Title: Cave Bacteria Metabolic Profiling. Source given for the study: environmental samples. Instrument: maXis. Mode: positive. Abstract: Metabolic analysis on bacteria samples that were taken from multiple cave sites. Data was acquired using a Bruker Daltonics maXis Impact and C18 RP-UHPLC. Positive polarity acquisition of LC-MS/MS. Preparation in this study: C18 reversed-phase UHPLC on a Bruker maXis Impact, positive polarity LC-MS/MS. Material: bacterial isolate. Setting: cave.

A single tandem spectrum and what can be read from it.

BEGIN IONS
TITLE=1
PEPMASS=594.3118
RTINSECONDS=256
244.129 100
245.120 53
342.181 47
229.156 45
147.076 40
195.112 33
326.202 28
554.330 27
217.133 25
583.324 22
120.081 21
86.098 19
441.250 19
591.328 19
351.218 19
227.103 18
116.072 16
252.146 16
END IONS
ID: Small ions: 116.072 C5H10NO2+, 86.098 C5H12N+. Formula: undetermined. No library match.
